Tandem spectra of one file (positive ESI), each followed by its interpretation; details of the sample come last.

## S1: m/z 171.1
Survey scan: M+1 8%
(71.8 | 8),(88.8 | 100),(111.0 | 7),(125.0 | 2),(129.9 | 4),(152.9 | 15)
Tentative composition C9H19N2O+. The call may need more than this one scan. tR 14.7 min. Energy setting: 35.

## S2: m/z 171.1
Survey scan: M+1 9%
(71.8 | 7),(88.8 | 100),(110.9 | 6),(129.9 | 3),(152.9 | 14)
Tentative composition C9H19N2O+. The call may need more than this one scan. tR 14.5 min. Energy setting: 35.

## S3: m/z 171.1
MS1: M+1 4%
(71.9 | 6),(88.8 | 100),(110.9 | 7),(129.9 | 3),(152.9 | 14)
Tentative composition C9H19N2O+. The call may need more than this one scan. tR 14.6 min. Energy setting: 35.

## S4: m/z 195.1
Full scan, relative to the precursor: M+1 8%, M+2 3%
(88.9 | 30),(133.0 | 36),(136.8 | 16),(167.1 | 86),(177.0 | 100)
Tentative composition C8H11N4O2+. The call may need more than this one scan. tR 14.5 min. Energy setting: 35.

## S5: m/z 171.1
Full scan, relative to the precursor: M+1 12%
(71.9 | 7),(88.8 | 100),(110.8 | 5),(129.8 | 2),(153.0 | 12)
Tentative composition C9H19N2O+. The call may need more than this one scan. tR 14.7 min. Energy setting: 35.

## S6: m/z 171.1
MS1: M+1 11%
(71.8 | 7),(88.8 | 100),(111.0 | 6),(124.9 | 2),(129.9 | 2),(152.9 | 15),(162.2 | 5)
Tentative composition C9H19N2O+. The call may need more than this one scan. tR 14.4 min. Energy setting: 35.

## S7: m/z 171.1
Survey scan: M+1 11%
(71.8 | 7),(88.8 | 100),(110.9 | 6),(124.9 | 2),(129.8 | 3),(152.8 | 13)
Tentative composition C9H19N2O+. The call may need more than this one scan. tR 14.5 min. Energy setting: 35.

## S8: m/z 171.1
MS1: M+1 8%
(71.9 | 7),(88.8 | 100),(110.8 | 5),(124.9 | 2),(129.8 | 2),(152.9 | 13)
Tentative composition C9H19N2O+. The call may need more than this one scan. tR 14.7 min. Energy setting: 35.

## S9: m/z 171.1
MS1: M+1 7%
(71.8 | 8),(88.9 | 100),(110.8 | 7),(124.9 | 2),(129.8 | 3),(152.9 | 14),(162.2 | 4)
Tentative composition C9H19N2O+. The call may need more than this one scan. tR 14.5 min. Energy setting: 35.

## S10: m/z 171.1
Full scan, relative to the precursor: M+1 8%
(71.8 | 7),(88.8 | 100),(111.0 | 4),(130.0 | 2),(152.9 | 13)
Tentative composition C9H19N2O+. The call may need more than this one scan. tR 14.6 min. Energy setting: 35.

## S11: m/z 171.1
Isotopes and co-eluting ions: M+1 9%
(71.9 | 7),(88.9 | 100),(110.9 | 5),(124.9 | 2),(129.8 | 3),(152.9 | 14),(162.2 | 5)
Tentative composition C9H19N2O+. The call may need more than this one scan. tR 14.4 min. Energy setting: 35.

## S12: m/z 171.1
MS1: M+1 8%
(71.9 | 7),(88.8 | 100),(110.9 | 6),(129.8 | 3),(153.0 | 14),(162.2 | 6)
Tentative composition C9H19N2O+. The call may need more than this one scan. tR 14.4 min. Energy setting: 35.

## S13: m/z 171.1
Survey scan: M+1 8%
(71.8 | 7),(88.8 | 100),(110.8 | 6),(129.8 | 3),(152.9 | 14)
Tentative composition C9H19N2O+. The call may need more than this one scan. tR 14.6 min. Energy setting: 35.

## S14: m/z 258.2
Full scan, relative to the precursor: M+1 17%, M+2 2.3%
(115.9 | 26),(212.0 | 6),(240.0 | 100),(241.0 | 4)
Tentative composition C13H24NO4+. The call may need more than this one scan. tR 14.8 min. Energy setting: 35.

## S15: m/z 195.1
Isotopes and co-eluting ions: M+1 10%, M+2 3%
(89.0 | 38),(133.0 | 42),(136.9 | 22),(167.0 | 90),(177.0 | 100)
Tentative composition C8H11N4O2+. The call may need more than this one scan. tR 14.4 min. Energy setting: 35.

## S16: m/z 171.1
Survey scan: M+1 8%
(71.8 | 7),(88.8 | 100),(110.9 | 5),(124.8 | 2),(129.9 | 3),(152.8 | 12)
Tentative composition C9H19N2O+. The call may need more than this one scan. tR 14.7 min. Energy setting: 35.

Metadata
Study organism: Solanum lycopersicum
Instrument: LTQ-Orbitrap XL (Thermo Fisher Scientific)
Run details: dev stage: stage 1 fruit; tissue: fruit; organism: Solanum lycopersicum
Title: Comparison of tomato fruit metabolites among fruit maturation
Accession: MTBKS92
